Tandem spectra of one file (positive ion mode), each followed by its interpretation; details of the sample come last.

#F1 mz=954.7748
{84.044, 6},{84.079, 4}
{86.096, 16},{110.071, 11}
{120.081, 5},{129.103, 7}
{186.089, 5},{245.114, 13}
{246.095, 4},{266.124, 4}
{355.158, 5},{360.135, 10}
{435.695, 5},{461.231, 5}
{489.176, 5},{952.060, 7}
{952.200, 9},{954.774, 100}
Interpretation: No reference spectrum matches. Formula: undetermined. By mass alone: 120.081 C8H10N+, 110.071 C5H8N3+, 86.096 C5H12N+. Commonly read as 120.081 (phenylalanine immonium), 110.071 (histidine immonium), 86.096 (leucine or isoleucine immonium), though other structures fit. Eluted at 11.1 min.

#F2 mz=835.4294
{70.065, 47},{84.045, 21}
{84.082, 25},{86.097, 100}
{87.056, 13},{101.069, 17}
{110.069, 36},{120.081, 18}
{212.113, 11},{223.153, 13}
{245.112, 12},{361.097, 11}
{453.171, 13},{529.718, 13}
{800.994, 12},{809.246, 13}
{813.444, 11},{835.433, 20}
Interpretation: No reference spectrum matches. Formula: undetermined. By mass alone: 120.081 C8H10N+, 86.097 C5H12N+, 84.045 C4H6NO+. Commonly read as 120.081 (phenylalanine immonium), 86.097 (leucine or isoleucine immonium), 84.045 (glutamate or glutamine fragment), though other structures fit. Eluted at 11.1 min.

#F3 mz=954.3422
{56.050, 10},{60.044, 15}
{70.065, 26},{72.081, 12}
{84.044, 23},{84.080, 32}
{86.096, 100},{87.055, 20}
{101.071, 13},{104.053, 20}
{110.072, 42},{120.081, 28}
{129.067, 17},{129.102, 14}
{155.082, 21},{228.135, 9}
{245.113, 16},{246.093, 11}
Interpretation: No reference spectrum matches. Formula: undetermined. By mass alone: 129.102 C6H13N2O+, 120.081 C8H10N+, 110.072 C5H8N3+, 101.071 C4H9N2O+, 87.055 C3H7N2O+, 86.096 C5H12N+, 84.080 C5H10N+, 84.044 C4H6NO+, 70.065 C4H8N+, 60.044 C2H6NO+, 56.050 C3H6N+. Commonly read as 120.081 (phenylalanine immonium), 110.072 (histidine immonium), 84.080 (lysine or pipecolate immonium), though other structures fit. Eluted at 11.1 min.

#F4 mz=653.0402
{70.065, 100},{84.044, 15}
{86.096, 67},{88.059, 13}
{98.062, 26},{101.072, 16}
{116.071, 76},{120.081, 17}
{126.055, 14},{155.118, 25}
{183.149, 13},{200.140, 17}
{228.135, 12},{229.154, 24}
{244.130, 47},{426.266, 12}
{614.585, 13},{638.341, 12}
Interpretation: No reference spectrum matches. Formula: undetermined. By mass alone: 155.118 C8H15N2O+, 126.055 C6H8NO2+, 120.081 C8H10N+, 84.044 C4H6NO+, 70.065 C4H8N+. Commonly read as 120.081 (phenylalanine immonium), 70.065 (proline immonium), though other structures fit. Eluted at 11.1 min.

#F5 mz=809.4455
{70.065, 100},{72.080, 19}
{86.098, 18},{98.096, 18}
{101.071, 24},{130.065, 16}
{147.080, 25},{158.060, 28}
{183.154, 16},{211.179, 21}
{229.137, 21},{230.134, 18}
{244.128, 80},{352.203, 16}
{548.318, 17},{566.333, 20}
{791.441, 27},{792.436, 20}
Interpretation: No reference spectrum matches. Formula: undetermined. By mass alone: 130.065 C9H8N+, 101.071 C4H9N2O+, 98.096 C6H12N+, 70.065 C4H8N+. Commonly read as 130.065 (indole methylene), 70.065 (proline immonium), though other structures fit. Eluted at 11.1 min.

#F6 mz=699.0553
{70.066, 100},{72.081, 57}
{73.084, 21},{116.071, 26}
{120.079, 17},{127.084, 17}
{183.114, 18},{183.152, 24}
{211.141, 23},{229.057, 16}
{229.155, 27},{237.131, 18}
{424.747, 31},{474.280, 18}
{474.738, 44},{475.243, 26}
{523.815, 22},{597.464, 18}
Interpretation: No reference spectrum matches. Formula: undetermined. By mass alone: 116.071 C5H10NO2+, 72.081 C4H10N+, 70.066 C4H8N+. Commonly read as 70.066 (proline immonium), though other structures fit. Eluted at 11.3 min.

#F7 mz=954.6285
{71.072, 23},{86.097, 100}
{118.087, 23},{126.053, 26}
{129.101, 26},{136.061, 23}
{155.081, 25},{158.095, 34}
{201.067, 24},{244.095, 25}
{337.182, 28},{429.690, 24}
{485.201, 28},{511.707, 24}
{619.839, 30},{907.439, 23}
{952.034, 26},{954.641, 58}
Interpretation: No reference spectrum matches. Formula: undetermined. By mass alone: 155.081 C7H11N2O2+, 86.097 C5H12N+. Commonly read as 86.097 (leucine or isoleucine immonium), though other structures fit. Eluted at 11.3 min.

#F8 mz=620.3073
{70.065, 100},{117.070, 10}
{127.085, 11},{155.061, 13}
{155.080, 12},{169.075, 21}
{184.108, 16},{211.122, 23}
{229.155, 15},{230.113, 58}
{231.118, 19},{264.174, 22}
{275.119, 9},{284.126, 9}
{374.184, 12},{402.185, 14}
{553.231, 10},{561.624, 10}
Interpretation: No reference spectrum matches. Formula: undetermined. By mass alone: 117.070 C9H9+, 70.065 C4H8N+. Commonly read as 70.065 (proline immonium), though other structures fit. Eluted at 11.3 min.

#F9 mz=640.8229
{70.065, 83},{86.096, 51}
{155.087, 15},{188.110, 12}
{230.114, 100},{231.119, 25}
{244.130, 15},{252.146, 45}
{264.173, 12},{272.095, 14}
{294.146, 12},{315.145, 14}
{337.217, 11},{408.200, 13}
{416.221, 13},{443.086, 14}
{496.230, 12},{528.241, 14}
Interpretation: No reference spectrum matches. Formula: undetermined. By mass alone: 86.096 C5H12N+, 70.065 C4H8N+. Commonly read as 86.096 (leucine or isoleucine immonium), 70.065 (proline immonium), though other structures fit. Eluted at 11.4 min.

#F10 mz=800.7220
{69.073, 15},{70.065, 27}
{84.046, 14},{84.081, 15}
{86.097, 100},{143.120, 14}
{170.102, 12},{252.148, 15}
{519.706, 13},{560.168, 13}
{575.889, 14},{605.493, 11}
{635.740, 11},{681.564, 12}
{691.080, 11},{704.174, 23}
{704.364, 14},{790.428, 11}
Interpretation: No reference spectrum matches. Formula: undetermined. By mass alone: 86.097 C5H12N+, 70.065 C4H8N+. Commonly read as 86.097 (leucine or isoleucine immonium), 70.065 (proline immonium), though other structures fit. Eluted at 11.5 min.

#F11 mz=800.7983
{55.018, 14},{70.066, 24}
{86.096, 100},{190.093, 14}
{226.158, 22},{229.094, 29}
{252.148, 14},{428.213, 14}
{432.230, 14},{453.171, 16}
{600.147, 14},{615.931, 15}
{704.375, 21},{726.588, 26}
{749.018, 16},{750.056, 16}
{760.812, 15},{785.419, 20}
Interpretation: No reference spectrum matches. Formula: undetermined. By mass alone: 86.096 C5H12N+, 55.018 C3H3O+. Commonly read as 86.096 (leucine or isoleucine immonium), though other structures fit. Eluted at 11.5 min.

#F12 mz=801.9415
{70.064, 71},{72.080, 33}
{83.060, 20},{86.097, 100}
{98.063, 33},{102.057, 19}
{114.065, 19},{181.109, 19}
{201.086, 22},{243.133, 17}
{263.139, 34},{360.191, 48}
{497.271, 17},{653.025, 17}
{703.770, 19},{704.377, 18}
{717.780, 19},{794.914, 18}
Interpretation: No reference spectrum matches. Formula: undetermined. By mass alone: 86.097 C5H12N+, 83.060 C4H7N2+. Commonly read as 86.097 (leucine or isoleucine immonium), though other structures fit. Eluted at 11.8 min.

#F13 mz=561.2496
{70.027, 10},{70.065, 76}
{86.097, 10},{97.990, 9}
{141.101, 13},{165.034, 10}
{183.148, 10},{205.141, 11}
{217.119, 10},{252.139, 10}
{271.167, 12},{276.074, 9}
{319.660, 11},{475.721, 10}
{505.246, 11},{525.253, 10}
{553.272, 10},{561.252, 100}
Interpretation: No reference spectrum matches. Formula: undetermined. By mass alone: 86.097 C5H12N+, 70.065 C4H8N+. Commonly read as 70.065 (proline immonium), though other structures fit. Eluted at 11.8 min.

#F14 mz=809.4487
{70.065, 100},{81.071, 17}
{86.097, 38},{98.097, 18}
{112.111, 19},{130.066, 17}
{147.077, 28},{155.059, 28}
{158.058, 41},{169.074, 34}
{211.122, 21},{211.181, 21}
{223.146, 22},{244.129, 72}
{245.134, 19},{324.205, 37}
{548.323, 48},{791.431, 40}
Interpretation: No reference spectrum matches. Formula: undetermined. By mass alone: 147.077 C5H11N2O3+, 70.065 C4H8N+. Commonly read as 70.065 (proline immonium), though other structures fit. Eluted at 11.9 min.

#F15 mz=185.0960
{51.023, 35} C4H3+,{56.941, 23}
{61.011, 45},{62.015, 16}
{68.050, 47},{74.015, 23}
{77.038, 37} C6H5+,{92.049, 41}
{105.045, 19},{115.055, 62} C9H7+
{116.050, 22},{128.061, 18}
{133.079, 16},{141.070, 100} C11H9+
{142.067, 23},{142.080, 17}
{152.061, 50} C12H8+•,{153.070, 63} C12H9+
Interpretation: Ion C13H13O+, likely [M+H]+ of C13H12O; structure open. Confidence 0.77. Eluted at 12.0 min.

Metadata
Organism: Pseudomonas aeruginosa
Mass spectrometer: timsTOF Pro
Sample: strain: isolate CH4681; extract: methanol; medium: LB medium; material: bacterial cell pellet; time: grown to OD600 about 2; method: reversed-phase C18 LC-MS, ESI positive, timsTOF Pro
Dataset: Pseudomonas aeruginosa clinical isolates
